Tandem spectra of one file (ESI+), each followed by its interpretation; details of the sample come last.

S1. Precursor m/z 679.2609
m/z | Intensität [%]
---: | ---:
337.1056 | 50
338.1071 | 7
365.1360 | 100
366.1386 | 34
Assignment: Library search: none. Ranked ion formulas (unconfirmed): C33H43O15+, score 0.34. Observed at 7.0 min.

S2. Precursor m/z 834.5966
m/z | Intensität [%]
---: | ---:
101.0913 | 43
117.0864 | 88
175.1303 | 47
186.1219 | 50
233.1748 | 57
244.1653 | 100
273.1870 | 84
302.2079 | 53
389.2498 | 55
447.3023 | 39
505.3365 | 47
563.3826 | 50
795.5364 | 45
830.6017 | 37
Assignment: Tentatively the lipid PC 40:6 (C48H84NO8P, [M+H]+). A better scan would help confirm this. Observed at 6.6 min.
Assigned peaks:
- 563.3826 C33H56O5P+
- 233.1748 C12H25O4+
- 175.1303 C9H19O3+

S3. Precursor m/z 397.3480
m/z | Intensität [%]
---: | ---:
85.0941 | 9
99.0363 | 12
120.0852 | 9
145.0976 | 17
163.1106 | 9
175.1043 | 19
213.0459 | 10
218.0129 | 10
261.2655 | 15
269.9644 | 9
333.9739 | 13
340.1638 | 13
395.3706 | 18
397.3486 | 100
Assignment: Best ion formula, uncertain: C28H45O+. A better scan would help confirm this. Some main peaks are unassigned, so the spectrum may be mixed. Observed at 6.8 min.

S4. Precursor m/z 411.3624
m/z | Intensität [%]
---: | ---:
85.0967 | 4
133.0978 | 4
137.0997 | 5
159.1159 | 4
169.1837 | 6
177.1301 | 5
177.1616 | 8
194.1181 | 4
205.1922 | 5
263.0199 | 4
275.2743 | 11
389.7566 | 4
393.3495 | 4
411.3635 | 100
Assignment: Best ion formula, uncertain: C29H47O+. Observed at 7.0 min.

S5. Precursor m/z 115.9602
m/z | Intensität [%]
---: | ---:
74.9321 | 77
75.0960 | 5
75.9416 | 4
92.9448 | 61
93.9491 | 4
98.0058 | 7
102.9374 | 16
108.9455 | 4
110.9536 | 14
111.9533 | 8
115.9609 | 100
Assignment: Reads as inorganic or metal-containing ion. Observed at 7.5 min.

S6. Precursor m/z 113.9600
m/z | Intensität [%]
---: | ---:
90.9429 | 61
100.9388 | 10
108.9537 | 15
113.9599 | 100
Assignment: Reads as inorganic or metal-containing ion. Observed at 7.5 min.

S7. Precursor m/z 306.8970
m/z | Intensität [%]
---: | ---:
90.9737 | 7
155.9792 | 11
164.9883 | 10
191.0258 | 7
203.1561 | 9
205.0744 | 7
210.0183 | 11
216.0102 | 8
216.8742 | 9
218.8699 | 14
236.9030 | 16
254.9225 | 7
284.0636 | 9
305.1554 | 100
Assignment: Reads as inorganic or metal-containing ion. A better scan would help confirm this. Observed at 7.5 min.

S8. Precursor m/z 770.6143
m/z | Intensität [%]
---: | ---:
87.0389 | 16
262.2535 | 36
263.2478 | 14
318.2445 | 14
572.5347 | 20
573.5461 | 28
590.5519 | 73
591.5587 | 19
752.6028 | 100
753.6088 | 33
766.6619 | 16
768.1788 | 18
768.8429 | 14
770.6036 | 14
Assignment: Likely the lipid HexCer 38:2;O3 (C44H83NO9, [M+H]+). Observed at 6.9 min.
Assigned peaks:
- 770.6036 precursor
- 752.6028 C44H82NO8+ loss of H2O
- 590.5519 C38H72NO3+ loss of C6H12O6
- 573.5461 C35H73O5+ loss of C9H11NO4
- 572.5347 C38H70NO2+ loss of C6H14O7
- 318.2445 C20H32NO2+
- 262.2535 C18H32N+

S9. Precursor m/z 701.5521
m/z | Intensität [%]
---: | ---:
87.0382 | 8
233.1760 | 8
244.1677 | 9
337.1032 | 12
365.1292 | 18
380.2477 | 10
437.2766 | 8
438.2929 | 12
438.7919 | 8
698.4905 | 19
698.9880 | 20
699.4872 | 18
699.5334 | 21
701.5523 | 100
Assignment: Best ion formula, uncertain: C38H78NaO9+. Another ion of the same compound would help confirm this. Observed at 6.8 min.

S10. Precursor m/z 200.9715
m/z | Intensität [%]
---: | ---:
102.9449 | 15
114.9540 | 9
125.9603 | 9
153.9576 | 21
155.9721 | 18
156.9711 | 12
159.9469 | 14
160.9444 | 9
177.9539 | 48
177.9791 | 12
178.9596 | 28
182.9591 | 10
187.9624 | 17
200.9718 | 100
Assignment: Reads as inorganic or metal-containing ion. A better scan would help confirm this. Observed at 7.5 min.

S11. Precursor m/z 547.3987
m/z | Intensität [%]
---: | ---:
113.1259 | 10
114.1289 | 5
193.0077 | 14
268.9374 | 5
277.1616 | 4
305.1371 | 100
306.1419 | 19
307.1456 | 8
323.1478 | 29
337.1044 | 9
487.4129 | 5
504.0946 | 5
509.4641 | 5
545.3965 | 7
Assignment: Likely formula C33H54O6 ([M+H]+, ion C33H55O6+). Likely class: Benzene and substituted derivatives. Observed at 7.2 min.
Assigned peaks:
- 323.1478 C17H23O6+
- 305.1371 C17H21O5+
- 277.1616 C13H25O6+
Structure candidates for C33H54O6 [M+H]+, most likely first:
- Tris(2-ethylhexyl)trimellitate, CCCCC(CC)COC(=O)c1ccc(C(=O)OCC(CC)CCCC)c(C(=O)OCC(CC)CCCC)c1: 30%
- trioctyl benzene-1,2,4-tricarboxylate, CCCCCCCCOC(=O)c1ccc(C(=O)OCCCCCCCC)c(C(=O)OCCCCCCCC)c1: 14%
- tris(6-methylheptyl) benzene-1,2,4-tricarboxylate, CC(C)CCCCCOC(=O)c1ccc(C(=O)OCCCCCC(C)C)c(C(=O)OCCCCCC(C)C)c1: 9%
- trioctan-2-yl benzene-1,2,4-tricarboxylate, CCCCCCC(C)OC(=O)c1ccc(C(=O)OC(C)CCCCCC)c(C(=O)OC(C)CCCCCC)c1: 4%
- something else: 43%

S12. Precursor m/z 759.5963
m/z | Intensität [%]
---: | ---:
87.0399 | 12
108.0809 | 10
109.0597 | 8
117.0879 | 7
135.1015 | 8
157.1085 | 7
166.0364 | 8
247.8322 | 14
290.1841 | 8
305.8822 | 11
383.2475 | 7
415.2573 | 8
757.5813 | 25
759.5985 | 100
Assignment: Best ion formula, uncertain: C41H84NaO10+. Another ion of the same compound would help confirm this. Observed at 7.0 min.

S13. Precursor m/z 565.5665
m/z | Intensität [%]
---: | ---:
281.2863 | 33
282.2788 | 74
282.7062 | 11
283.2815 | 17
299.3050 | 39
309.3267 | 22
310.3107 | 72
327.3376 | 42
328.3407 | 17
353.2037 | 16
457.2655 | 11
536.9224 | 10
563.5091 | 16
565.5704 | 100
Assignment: Best ion formula, uncertain: C36H73N2O2+. Observed at 7.3 min.
Assigned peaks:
- 565.5704 precursor
- 327.3376 C20H43N2O+
- 310.3107 C20H40NO+
- 309.3267 C20H41N2+
- 299.3050 C18H39N2O+
- 282.2788 C18H36NO+
Structure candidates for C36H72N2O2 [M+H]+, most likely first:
- N-[2-(hexadecanoylamino)ethyl]octadecanamide, CCCCCCCCCCCCCCCCCC(=O)NCCNC(=O)CCCCCCCCCCCCCCC: 35%
- N-[4-(hexadecanoylamino)butyl]hexadecanamide, CCCCCCCCCCCCCCCC(=O)NCCCCNC(=O)CCCCCCCCCCCCCCC: 10%
- something else: 55%

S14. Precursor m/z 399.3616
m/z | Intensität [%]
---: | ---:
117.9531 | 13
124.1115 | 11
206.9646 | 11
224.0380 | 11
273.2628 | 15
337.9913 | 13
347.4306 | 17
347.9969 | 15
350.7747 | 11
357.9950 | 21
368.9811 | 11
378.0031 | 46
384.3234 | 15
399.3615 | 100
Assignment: Best ion formula, uncertain: C28H47O+. A better scan would help confirm this. Some main peaks are unassigned, so the spectrum may be mixed. Observed at 7.0 min.

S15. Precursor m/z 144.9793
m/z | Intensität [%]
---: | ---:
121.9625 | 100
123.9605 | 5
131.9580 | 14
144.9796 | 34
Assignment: Reads as inorganic or metal-containing ion. A better scan would help confirm this. Observed at 7.5 min.

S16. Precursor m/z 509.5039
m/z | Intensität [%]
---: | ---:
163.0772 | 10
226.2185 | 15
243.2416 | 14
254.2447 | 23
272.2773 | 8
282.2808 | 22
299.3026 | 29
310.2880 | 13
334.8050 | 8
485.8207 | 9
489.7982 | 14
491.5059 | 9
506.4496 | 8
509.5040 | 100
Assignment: Ion formula C32H65N2O2+; adduct and structure open. A better scan would help confirm this. Observed at 7.0 min.

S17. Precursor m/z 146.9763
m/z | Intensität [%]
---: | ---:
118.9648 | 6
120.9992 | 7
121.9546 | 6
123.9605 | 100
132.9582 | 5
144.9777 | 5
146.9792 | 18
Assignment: Reads as inorganic or metal-containing ion. A better scan would help confirm this. Observed at 7.3 min.

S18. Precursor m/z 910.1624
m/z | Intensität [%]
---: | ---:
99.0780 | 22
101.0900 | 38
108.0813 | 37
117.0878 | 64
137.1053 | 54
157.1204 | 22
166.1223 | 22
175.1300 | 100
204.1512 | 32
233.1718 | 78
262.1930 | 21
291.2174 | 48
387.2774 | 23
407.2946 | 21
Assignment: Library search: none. No formula scored well. Small ions: 108.0813 C7H10N+. Observed at 7.1 min.

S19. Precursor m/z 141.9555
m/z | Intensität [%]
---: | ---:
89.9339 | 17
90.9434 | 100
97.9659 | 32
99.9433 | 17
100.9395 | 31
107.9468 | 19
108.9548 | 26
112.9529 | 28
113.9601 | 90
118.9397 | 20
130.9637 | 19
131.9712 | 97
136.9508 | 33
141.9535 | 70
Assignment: Reads as inorganic or metal-containing ion. Observed at 7.6 min.

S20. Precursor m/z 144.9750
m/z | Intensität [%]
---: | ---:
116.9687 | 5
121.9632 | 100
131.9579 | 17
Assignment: Reads as inorganic or metal-containing ion. A better scan would help confirm this. Observed at 7.1 min.

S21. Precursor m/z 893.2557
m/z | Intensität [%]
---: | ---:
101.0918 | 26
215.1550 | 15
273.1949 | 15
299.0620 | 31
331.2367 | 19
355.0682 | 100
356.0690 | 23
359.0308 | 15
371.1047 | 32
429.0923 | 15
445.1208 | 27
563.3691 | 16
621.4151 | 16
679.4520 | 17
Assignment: Reads as siloxane background ion. A better scan would help confirm this. Observed at 6.8 min.

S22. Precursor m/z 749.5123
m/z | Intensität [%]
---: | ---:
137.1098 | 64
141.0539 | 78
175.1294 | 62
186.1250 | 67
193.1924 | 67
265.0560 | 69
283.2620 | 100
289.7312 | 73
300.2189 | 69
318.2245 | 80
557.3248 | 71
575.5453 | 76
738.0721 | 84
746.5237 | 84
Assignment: Best ion formula, uncertain: C41H75NaO8P+. Another ion of the same compound would help confirm this. Observed at 6.6 min.

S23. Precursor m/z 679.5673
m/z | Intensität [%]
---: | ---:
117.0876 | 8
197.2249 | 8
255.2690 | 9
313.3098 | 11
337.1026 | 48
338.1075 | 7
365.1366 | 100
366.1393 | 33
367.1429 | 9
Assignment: Best ion formula, uncertain: C38H79O9+. Observed at 6.8 min.

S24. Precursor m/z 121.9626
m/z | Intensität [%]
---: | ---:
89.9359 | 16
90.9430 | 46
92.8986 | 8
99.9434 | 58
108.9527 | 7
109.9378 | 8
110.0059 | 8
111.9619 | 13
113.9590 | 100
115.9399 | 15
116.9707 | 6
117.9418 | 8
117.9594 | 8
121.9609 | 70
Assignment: Reads as inorganic or metal-containing ion. Observed at 7.5 min.

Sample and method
Source: Homo sapiens
Acquired on: maXis
Study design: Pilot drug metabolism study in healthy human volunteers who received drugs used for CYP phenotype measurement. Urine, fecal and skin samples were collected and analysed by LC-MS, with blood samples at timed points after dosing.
Clinical group: healthy
Material: skin
Study: DrugMetabolism
